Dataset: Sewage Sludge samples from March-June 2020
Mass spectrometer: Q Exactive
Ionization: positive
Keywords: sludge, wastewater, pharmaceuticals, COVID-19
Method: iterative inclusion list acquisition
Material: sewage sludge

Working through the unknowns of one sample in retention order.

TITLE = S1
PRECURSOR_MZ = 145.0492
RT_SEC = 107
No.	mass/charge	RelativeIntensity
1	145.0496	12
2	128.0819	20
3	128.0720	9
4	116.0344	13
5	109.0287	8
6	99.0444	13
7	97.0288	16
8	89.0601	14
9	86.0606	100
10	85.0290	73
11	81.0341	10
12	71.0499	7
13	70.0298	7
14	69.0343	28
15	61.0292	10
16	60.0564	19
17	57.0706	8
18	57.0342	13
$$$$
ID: Tentative composition C6H9O4+. (p = 0.56).
Annotated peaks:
145.0496 C6H9O4+ precursor
109.0287 C6H5O2+ loss of 2 H2O
99.0444 C5H7O2+ loss of CH2O2
97.0288 C5H5O2+ loss of CH4O2
89.0601 C4H9O2+ loss of C2O2
85.0290 C4H5O2+ loss of C2H4O2
81.0341 C5H5O+ loss of CH2O2 + H2O
71.0499 C4H7O+ loss of C2H2O3
69.0343 C4H5O+ loss of C2H4O3
61.0292 C2H5O2+ loss of C4H4O2
57.0706 C4H9+ loss of C2O4
57.0342 C3H5O+ loss of C3H4O3

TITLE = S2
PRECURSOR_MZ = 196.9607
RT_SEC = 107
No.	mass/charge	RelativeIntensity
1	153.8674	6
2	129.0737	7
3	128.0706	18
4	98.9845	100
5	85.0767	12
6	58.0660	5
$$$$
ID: The ion at 98.9845 would be the monomer if this is a proton-bound dimer. Precursor loses H3PO4 to 98.9845.

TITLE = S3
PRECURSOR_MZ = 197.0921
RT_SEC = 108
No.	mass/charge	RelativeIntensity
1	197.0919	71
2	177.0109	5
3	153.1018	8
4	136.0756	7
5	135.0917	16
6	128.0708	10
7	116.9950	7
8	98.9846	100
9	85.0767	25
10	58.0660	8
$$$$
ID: By mass alone: 136.0756 C8H10NO+, 135.0917 C8H11N2+, 128.0708 C6H10NO2+, 85.0767 C4H9N2+.

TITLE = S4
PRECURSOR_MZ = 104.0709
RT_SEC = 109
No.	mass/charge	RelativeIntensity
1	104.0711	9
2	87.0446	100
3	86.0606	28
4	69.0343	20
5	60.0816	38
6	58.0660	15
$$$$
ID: Precursor loses NH3 to 87.0446, H2O to 86.0606, H2O + NH3 to 69.0343, CO2 to 60.0816. By mass alone: 87.0446 C4H7O2+, 86.0606 C4H8NO+.

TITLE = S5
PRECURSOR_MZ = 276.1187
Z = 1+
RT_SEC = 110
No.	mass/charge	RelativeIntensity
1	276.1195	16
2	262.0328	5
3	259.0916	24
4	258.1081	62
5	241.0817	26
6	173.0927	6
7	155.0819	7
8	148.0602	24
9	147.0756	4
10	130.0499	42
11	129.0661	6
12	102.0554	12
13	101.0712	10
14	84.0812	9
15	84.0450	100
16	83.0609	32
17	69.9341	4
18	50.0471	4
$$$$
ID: [M+H]+ of C10H17N3O6; a weak lead is Gln-Glu, NC(=O)CCC(N)C(=O)NC(CCC(=O)O)C(=O)O or something close to it. (p = 0.53).
Structure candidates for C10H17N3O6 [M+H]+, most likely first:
Gln-Glu, NC(=O)CCC(N)C(=O)NC(CCC(=O)O)C(=O)O (53%)
other (47%)
Annotated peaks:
276.1195 C10H18N3O6+ precursor
241.0817 C10H13N2O5+ loss of H2O + NH3
173.0927 C7H13N2O3+
155.0819 C7H11N2O2+
148.0602 C5H10NO4+
130.0499 C5H8NO3+
129.0661 C5H9N2O2+
102.0554 C4H8NO2+
101.0712 C4H9N2O+
84.0812 C5H10N+
84.0450 C4H6NO+
83.0609 C4H7N2+

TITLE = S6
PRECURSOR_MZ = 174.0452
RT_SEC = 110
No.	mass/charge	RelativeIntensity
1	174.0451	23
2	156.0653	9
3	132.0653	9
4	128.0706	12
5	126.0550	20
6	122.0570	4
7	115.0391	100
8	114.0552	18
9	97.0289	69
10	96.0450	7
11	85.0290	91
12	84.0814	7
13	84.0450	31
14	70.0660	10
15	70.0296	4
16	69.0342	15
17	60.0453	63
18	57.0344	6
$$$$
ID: By mass alone: 128.0706 C6H10NO2+, 126.0550 C6H8NO2+, 114.0552 C5H8NO2+, 97.0289 C5H5O2+, 96.0450 C5H6NO+, 84.0450 C4H6NO+, 69.0342 C4H5O+. Commonly read as 84.0450 (glutamate or glutamine fragment), though other structures fit.

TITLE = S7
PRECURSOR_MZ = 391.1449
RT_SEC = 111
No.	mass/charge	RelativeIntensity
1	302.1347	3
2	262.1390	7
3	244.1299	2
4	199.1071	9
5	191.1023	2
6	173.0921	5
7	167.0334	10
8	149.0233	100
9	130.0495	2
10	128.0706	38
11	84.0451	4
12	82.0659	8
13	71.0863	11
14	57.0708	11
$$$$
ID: By mass alone: 173.0921 C7H13N2O3+, 149.0233 C8H5O3+, 128.0706 C6H10NO2+. Commonly read as 149.0233 (phthalate), though other structures fit. Candidate ion formulas, none certain: C14H23N4O9+ 0.13.

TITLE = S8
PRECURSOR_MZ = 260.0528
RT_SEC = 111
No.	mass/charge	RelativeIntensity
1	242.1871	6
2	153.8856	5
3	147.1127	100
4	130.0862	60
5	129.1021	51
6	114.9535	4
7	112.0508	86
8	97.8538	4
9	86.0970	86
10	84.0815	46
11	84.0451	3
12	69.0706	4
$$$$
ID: Tentative composition C8H15KNO6+. Another ion of the same compound would help confirm this.

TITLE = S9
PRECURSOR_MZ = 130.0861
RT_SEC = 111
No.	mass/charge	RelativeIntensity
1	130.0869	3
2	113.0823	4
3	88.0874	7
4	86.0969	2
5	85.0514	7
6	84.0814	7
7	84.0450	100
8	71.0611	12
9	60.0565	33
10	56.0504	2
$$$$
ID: Ion C6H12NO2+, likely [M+H]+ of C6H11NO2; structure open. (p = 0.70).
Annotated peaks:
130.0869 C6H12NO2+ precursor
84.0814 C5H10N+ loss of CH2O2
84.0450 C4H6NO+ loss of C2H6O

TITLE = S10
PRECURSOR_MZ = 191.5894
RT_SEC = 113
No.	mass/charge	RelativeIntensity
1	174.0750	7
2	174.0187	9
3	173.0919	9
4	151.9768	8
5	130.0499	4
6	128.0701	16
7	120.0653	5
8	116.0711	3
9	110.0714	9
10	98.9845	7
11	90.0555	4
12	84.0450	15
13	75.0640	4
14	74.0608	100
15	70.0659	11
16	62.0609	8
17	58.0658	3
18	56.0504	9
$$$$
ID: No annotation.

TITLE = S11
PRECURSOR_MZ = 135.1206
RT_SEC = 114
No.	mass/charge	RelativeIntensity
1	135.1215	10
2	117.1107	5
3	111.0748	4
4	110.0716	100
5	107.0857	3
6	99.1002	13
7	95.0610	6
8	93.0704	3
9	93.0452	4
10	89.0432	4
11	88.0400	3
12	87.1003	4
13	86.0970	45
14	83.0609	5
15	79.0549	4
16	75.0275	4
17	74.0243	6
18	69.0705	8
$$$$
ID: Tentative composition C6H16NO2+. What was isolated is the M+1 isotope of that ion.

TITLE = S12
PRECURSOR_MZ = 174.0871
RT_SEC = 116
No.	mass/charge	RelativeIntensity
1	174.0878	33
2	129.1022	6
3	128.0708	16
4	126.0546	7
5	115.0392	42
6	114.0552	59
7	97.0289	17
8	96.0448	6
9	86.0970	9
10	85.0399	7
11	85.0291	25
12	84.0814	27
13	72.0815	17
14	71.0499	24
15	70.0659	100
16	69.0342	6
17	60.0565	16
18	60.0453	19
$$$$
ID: Tentative composition C6H12N3O3+. (p = 0.54).
Structure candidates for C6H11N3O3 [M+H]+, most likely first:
2-oxoarginine, N=C(N)NCCCC(=O)C(=O)O (39%)
other (61%)
Annotated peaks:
174.0878 C6H12N3O3+ precursor
115.0392 C5H7O3+ loss of CH5N3
114.0552 C5H8NO2+ loss of CH4N2O
97.0289 C5H5O2+ loss of CH7N3O
96.0448 C5H6NO+ loss of CH6N2O2
86.0970 C5H12N+ loss of CN2O3
85.0399 C3H5N2O+ loss of C3H7NO2
85.0291 C4H5O2+ loss of C2H7N3O
84.0814 C5H10N+ loss of CH2N2O3
72.0815 C4H10N+
71.0499 C4H7O+
70.0659 C4H8N+
69.0342 C4H5O+
60.0453 C2H6NO+

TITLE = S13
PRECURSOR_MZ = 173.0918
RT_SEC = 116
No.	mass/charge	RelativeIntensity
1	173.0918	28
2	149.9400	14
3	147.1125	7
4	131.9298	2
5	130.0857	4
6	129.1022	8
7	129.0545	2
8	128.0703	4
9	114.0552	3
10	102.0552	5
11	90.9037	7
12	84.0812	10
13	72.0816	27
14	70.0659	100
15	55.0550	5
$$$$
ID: Ion C7H13N2O3+, likely [M+H]+ of C7H12N2O3; structure open. (p = 0.84).
Annotated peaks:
173.0918 C7H13N2O3+ precursor
130.0857 C6H12NO2+ loss of HNCO
129.1022 C6H13N2O+ loss of CO2
102.0552 C4H8NO2+ loss of C3H5NO
84.0812 C5H10N+ loss of C2H3NO3
72.0816 C4H10N+
70.0659 C4H8N+
55.0550 C4H7+

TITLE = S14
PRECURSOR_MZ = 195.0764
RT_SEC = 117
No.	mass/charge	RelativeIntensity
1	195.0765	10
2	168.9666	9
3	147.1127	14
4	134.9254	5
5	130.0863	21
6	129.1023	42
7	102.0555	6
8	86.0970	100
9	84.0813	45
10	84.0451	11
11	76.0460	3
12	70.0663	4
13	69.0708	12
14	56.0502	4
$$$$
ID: By mass alone: 130.0863 C6H12NO2+, 129.1023 C6H13N2O+, 102.0555 C4H8NO2+, 86.0970 C5H12N+, 84.0813 C5H10N+, 84.0451 C4H6NO+. Commonly read as 86.0970 (leucine or isoleucine immonium), 84.0813 (lysine or pipecolate immonium), though other structures fit.

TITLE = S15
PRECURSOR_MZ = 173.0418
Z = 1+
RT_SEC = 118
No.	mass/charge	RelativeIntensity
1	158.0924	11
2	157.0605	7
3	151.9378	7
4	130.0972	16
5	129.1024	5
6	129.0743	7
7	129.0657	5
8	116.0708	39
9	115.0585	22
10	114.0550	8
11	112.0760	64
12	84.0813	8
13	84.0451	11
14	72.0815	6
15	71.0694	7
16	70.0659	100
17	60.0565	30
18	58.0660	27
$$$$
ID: Unassigned.

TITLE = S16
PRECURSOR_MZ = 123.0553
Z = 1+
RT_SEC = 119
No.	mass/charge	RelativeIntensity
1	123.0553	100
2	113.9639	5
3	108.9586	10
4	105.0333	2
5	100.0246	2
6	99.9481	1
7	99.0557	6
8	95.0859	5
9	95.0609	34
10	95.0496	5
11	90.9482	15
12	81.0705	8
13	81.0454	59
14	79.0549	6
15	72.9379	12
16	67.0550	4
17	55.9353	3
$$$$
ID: Tentatively Nicotinamide, NC(=O)c1cccnc1 (C6H6N2O, [M+H]+). A better scan would help confirm this. (p = 0.54).
Structure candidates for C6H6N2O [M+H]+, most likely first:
Nicotinamide, NC(=O)c1cccnc1 (54%)
other (46%)
Annotated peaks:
123.0553 C6H7N2O+ precursor
95.0609 C5H7N2+ loss of CO
81.0454 C4H5N2+ loss of C2H2O
67.0550 C5H7+ loss of CN2O

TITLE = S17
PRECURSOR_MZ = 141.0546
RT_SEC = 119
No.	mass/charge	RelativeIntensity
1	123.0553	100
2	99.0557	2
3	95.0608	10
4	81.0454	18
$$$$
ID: By mass alone: 95.0608 C5H7N2+, 81.0454 C4H5N2+.

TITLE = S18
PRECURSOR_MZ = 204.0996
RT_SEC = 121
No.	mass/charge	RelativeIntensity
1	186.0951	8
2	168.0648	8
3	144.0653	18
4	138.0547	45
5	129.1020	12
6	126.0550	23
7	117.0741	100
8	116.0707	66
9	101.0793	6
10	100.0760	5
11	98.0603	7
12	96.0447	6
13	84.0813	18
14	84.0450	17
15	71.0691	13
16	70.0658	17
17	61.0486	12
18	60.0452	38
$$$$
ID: By mass alone: 126.0550 C6H8NO2+, 116.0707 C5H10NO2+, 98.0603 C5H8NO+, 96.0447 C5H6NO+, 84.0813 C5H10N+, 84.0450 C4H6NO+, 70.0658 C4H8N+. Commonly read as 84.0813 (lysine or pipecolate immonium), 84.0450 (glutamate or glutamine fragment), 70.0658 (proline immonium), though other structures fit.

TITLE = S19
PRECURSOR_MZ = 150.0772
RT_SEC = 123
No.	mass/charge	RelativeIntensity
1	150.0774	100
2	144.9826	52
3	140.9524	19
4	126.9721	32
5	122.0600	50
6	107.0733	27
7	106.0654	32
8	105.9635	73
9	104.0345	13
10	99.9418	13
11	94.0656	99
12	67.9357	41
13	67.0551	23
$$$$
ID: Ion C6H8N5+, likely [M+H]+ of C6H7N5; structure open.

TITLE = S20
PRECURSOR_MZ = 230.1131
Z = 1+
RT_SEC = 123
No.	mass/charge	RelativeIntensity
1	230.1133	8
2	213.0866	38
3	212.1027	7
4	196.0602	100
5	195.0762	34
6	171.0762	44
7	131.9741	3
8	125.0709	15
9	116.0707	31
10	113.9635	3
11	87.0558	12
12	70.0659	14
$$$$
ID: Ion formula C9H16N3O4+; adduct and structure open. Class: Carboxylic acids and derivatives. (p = 1.00).
Annotated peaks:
230.1133 C9H16N3O4+ precursor
213.0866 C9H13N2O4+ loss of NH3
212.1027 C9H14N3O3+ loss of H2O
195.0762 C9H11N2O3+ loss of H2O + NH3
171.0762 C7H11N2O3+ loss of C2H5NO
125.0709 C6H9N2O+
116.0707 C5H10NO2+
87.0558 C3H7N2O+
70.0659 C4H8N+

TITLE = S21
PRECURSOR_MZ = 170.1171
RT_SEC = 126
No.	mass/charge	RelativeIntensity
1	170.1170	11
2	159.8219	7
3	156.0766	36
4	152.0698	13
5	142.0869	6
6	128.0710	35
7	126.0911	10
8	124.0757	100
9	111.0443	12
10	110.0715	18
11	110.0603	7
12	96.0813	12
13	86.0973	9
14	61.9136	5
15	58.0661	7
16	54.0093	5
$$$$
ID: Ion C9H16NO2+, likely [M+H]+ of C9H15NO2; structure open. (p = 0.84).
Structure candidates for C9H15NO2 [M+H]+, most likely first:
ethyl (E)-3-pyrrolidin-1-ylprop-2-enoate, CCOC(=O)C=CN1CCCC1 (4%)
CCOC(=O)N1CCC=CCC1 (in silico) (3%)
Ethyl-2-amino-1-cyclohexene-1-carboxylate, CCOC(=O)C1=C(N)CCCC1 (3%)
other (90%)
Annotated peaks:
170.1170 C9H16NO2+ precursor
142.0869 C7H12NO2+ loss of C2H4
128.0710 C6H10NO2+ loss of C3H6
126.0911 C7H12NO+ loss of C2H4O
124.0757 C7H10NO+ loss of C2H6O
111.0443 C6H7O2+ loss of C3H9N
110.0603 C6H8NO+ loss of C3H8O
96.0813 C6H10N+ loss of C3H6O2
86.0973 C5H12N+ loss of C4H4O2
58.0661 C3H8N+

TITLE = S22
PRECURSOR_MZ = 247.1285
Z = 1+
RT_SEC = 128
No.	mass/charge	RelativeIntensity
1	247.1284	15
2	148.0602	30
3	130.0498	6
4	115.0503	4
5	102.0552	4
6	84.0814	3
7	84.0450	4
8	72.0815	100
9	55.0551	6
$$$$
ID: Likely Val-Glu, CC(C)C(N)C(=O)NC(CCC(=O)O)C(=O)O or a close isomer (C10H18N2O5, [M+H]+). Class: Carboxylic acids and derivatives. (p = 0.83).
Structure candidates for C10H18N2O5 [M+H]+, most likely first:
Val-Glu, CC(C)C(N)C(=O)NC(CCC(=O)O)C(=O)O (83%)
other (17%)
Annotated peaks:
247.1284 C10H19N2O5+ precursor
148.0602 C5H10NO4+ loss of C5H9NO
130.0498 C5H8NO3+
115.0503 C4H7N2O2+
72.0815 C4H10N+
55.0551 C4H7+

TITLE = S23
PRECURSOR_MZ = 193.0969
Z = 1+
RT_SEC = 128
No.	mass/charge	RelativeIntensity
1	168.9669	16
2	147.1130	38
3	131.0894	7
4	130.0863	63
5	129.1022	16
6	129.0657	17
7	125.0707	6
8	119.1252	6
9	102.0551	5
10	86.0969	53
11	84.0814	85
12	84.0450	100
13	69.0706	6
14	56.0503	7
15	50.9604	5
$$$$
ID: Ion C10H13N2O2+, likely [M+H]+ of C10H12N2O2; structure open. (p = 0.76).
Annotated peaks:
129.0657 C5H9N2O2+ loss of C5H4
125.0707 C6H9N2O+ loss of C4H4O
102.0551 C4H8NO2+ loss of C6H5N
84.0814 C5H10N+
84.0450 C4H6NO+
69.0706 C5H9+
56.0503 C3H6N+

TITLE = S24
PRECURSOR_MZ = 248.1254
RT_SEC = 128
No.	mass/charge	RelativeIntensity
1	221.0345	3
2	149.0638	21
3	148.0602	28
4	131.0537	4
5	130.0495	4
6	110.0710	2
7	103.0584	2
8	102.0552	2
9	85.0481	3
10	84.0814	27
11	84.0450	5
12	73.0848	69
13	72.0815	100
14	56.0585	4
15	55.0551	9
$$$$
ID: By mass alone: 84.0814 C5H10N+, 84.0450 C4H6NO+. Commonly read as 84.0814 (lysine or pipecolate immonium), though other structures fit.

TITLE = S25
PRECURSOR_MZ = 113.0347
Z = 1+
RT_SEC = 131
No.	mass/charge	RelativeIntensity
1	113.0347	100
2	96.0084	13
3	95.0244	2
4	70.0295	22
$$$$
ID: [M+H]+ of C4H4N2O2, probably Uracil, O=c1cc[nH]c(=O)[nH]1. Class: Diazines. (p = 0.80).
Structure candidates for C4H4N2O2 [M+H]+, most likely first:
Uracil, O=c1cc[nH]c(=O)[nH]1 (80%)
other (20%)
Annotated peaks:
113.0347 C4H5N2O2+ precursor
96.0084 C4H2NO2+ loss of NH3
95.0244 C4H3N2O+ loss of H2O
70.0295 C3H4NO+ loss of HNCO
